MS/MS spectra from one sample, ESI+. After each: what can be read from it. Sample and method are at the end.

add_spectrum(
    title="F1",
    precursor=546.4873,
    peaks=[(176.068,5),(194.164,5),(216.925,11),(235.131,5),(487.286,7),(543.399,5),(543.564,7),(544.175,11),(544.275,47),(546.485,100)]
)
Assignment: Ion formula probably C33H65NNaO3+. Another ion of the same compound would help confirm this. Retention time: 9.2 min.

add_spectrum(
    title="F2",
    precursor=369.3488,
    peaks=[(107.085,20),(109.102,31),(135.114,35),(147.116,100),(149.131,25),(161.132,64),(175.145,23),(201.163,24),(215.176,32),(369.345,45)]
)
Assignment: Ion formula C27H45+; adduct and structure open. A better scan would help confirm this. Confidence 0.97. Retention time: 9.2 min.
Structure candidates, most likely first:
- 5-beta-cholestan-3-beta,6-beta-diol, CC(C)CCCC(C)C1CCC2C3CC(O)C4CC(O)CCC4(C)C3CCC12C as [M+H-2H2O]+ (18%)
- 5beta-cholestane-3alpha,7alpha-diol, CC(C)CCCC(C)C1CCC2C3C(O)CC4CC(O)CCC4(C)C3CCC12C as [M+H-2H2O]+ (5%)
- Cholesterol, CC(C)CCCC(C)C1CCC2C3CC=C4CC(O)CCC4(C)C3CCC12C as [M+H-H2O]+ (5%)
- CCCCCCC(C)C1CCC2C3CC=C4CC(O)CCC4(C)C3CCC12C as [M+H-H2O]+ (4%)
- CC(C)CCC(C)CC1CCC2C3CC=C4CC(O)CCC4(C)C3CCC12C as [M+H-H2O]+ (3%)
- not listed (65%)

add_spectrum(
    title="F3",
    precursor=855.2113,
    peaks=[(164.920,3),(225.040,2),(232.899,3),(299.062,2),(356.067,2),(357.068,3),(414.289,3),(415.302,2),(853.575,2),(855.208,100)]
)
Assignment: Ion formula probably C42H40NaO18+. A better scan would help confirm this. Retention time: 9.3 min.

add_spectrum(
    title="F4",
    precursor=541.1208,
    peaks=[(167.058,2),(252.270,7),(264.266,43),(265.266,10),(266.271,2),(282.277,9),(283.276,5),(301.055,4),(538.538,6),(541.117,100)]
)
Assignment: Reads as siloxane background ion. A better scan would help confirm this. Confidence 0.92. Retention time: 9.3 min.

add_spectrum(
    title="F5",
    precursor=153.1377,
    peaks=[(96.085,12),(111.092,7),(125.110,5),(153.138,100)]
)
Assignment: Ion formula C9H17N2+; adduct and structure open. A better scan would help confirm this. Retention time: 9.5 min.

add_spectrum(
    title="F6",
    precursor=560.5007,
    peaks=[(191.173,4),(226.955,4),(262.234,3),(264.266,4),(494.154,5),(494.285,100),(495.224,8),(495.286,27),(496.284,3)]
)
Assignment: Ion formula C34H67NNaO3+; adduct and structure open. Another ion of the same compound would help confirm this. Some main peaks are unassigned, so the spectrum may be mixed. Retention time: 9.5 min.

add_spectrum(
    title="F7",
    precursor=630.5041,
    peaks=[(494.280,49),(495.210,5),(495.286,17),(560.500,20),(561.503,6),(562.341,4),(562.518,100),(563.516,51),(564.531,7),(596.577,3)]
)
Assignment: Reads as inorganic or metal-containing ion. Confidence 0.80. Retention time: 9.6 min.

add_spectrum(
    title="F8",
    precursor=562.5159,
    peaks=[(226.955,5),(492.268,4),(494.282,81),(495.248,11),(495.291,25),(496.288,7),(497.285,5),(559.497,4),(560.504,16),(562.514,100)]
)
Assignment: Ion formula probably C36H68NO3+. A better scan would help confirm this. Some main peaks are unassigned, so the spectrum may be mixed. Retention time: 9.6 min.

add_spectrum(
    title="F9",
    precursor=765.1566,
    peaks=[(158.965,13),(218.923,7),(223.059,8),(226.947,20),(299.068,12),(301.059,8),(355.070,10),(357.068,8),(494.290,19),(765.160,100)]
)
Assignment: Reads as siloxane background ion. A better scan would help confirm this. Confidence 0.93. Retention time: 9.6 min.

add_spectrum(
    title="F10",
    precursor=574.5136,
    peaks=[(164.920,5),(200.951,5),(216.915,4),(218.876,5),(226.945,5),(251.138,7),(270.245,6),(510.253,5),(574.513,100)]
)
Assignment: Ion formula C35H69NNaO3+; adduct and structure open. Another ion of the same compound would help confirm this. Retention time: 9.6 min.

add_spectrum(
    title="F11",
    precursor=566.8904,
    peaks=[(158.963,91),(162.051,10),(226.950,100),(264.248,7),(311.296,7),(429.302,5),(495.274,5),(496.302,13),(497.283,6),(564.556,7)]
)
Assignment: Probably not a sample metabolite as such: salt cluster ion, C8O8F12Na5+. Confidence 0.86. Retention time: 9.7 min.

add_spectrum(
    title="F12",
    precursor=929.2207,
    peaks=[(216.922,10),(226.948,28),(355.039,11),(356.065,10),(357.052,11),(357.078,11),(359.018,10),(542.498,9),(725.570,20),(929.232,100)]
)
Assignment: Reads as siloxane background ion. A better scan would help confirm this. Confidence 0.93. Retention time: 9.7 min.

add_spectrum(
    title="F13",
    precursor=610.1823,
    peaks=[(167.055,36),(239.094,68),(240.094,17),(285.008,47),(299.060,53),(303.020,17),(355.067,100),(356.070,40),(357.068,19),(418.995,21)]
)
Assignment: Reads as siloxane background ion. A better scan would help confirm this. Confidence 0.93. Retention time: 9.8 min.

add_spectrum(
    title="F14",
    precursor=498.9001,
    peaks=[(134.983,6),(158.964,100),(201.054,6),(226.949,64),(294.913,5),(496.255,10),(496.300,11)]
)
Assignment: Reads as inorganic or metal-containing ion. A better scan would help confirm this. Confidence 0.77. Retention time: 9.8 min.

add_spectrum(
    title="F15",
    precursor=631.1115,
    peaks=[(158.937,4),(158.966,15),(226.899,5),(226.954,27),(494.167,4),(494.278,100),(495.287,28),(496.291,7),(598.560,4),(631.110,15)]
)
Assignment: Reads as inorganic or metal-containing ion. A better scan would help confirm this. Confidence 0.78. Retention time: 9.8 min.

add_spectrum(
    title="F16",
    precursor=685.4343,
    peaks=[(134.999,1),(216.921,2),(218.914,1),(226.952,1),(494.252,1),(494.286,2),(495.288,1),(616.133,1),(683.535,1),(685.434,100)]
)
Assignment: Ion formula C42H63NaO4P+; adduct and structure open. Another ion of the same compound would help confirm this. Retention time: 9.8 min.

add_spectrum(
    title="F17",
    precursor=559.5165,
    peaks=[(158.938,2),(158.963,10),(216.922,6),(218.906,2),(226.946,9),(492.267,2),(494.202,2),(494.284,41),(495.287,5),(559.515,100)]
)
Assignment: Reads as inorganic or metal-containing ion. A better scan would help confirm this. Confidence 0.75. Retention time: 9.8 min.

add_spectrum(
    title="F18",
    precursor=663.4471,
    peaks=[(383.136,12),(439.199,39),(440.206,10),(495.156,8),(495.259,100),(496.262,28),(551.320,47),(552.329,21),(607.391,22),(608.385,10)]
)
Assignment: Fragments: 607.391 C38H56O4P+, 439.199 C26H32O4P+, 383.136 C22H24O4P+. [M+H]+ of C42H63O4P, probably Tris(2,4-di-tert-butylphenyl)phosphate, CC(C)(C)c1ccc(OP(=O)(Oc2ccc(C(C)(C)C)cc2C(C)(C)C)Oc2ccc(C(C)(C)C)cc2C(C)(C)C)c(C(C)(C)C)c1. Some main peaks are unassigned, so the spectrum may be mixed. Retention time: 9.9 min.

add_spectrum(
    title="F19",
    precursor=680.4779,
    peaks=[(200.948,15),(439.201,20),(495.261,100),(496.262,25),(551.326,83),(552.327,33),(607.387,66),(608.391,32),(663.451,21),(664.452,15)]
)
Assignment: Precursor loses NH3 to 663.451. Ion formula probably C42H67NO4P+. Confidence 0.86. Retention time: 9.9 min.

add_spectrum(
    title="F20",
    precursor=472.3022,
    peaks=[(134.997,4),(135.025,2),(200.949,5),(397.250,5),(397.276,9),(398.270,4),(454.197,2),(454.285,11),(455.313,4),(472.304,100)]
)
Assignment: Ion formula probably C26H43NNaO5+. Retention time: 10.0 min.

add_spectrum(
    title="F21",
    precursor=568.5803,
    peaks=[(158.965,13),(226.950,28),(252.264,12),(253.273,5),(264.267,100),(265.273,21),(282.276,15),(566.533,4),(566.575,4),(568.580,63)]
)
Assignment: Formula candidates: C40H74N+ (37% of fragment height). Retention time: 10.0 min.

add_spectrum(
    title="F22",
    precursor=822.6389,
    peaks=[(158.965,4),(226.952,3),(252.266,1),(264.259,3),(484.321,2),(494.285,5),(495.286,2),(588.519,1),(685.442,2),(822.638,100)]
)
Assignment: Ion formula probably C46H89NNaO9+. A better scan would help confirm this. Retention time: 10.1 min.

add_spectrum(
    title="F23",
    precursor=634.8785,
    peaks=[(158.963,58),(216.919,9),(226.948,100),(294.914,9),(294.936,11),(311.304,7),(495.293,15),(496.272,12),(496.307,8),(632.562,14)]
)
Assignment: Reads as inorganic or metal-containing ion. A better scan would help confirm this. Confidence 0.78. Retention time: 10.1 min.

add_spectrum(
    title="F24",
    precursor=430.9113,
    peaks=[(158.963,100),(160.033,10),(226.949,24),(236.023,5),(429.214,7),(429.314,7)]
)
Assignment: Reads as inorganic or metal-containing ion. Confidence 0.80. Retention time: 10.1 min.

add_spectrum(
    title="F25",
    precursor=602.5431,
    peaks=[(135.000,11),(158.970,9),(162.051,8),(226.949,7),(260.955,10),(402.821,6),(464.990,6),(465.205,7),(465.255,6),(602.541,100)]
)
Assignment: Ion formula C37H73NNaO3+; adduct and structure open. Another ion of the same compound would help confirm this. Retention time: 10.3 min.

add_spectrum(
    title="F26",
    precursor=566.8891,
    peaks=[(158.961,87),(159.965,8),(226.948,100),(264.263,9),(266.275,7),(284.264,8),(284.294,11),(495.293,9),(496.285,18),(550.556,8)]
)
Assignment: Probably not a sample metabolite as such: salt cluster ion, C8O8F12Na5+. Confidence 0.86. Retention time: 10.3 min.

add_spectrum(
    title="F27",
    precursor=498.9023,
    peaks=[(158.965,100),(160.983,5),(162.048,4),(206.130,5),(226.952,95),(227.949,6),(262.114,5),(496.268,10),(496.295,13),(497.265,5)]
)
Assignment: Reads as inorganic or metal-containing ion. Confidence 0.80. Retention time: 10.4 min.

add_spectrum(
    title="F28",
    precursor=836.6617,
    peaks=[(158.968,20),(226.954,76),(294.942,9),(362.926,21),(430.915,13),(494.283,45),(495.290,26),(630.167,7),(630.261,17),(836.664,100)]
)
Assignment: Ion formula C47H91NNaO9+; adduct and structure open. Another ion of the same compound would help confirm this. Retention time: 10.4 min.

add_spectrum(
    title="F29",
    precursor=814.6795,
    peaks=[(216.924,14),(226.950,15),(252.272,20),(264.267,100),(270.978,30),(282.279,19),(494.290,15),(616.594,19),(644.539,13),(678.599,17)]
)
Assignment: Ion formula probably C47H92NO9+. Confidence 0.59. Retention time: 10.5 min.

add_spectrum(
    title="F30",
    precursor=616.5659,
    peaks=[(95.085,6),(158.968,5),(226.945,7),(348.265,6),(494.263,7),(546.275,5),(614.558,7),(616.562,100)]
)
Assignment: Ion formula probably C40H74NO3+. A better scan would help confirm this. Retention time: 10.6 min.

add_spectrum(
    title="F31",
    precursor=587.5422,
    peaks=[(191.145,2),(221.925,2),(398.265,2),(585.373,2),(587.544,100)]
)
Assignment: Reads as inorganic or metal-containing ion. A better scan would help confirm this. Confidence 0.78. Retention time: 10.6 min.

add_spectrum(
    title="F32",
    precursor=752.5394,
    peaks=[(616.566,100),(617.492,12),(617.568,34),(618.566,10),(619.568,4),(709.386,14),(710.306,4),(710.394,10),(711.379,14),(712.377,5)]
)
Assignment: Formula candidates: C39H79NO10P+ (53% of fragment height). Retention time: 10.6 min.

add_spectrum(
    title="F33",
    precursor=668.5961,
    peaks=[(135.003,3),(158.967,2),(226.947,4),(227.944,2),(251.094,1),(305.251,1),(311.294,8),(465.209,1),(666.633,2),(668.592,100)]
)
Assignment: Ion formula probably C42H79NNaO3+. Another ion of the same compound would help confirm this. Retention time: 10.7 min.

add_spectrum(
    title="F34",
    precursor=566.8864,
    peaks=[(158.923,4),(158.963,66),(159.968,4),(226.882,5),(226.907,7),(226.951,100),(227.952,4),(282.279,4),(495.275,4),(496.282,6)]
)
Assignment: Reads as inorganic or metal-containing ion. Confidence 0.80. Retention time: 10.8 min.

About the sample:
Source given for the study: animalia
MS platform: maXis
Preparation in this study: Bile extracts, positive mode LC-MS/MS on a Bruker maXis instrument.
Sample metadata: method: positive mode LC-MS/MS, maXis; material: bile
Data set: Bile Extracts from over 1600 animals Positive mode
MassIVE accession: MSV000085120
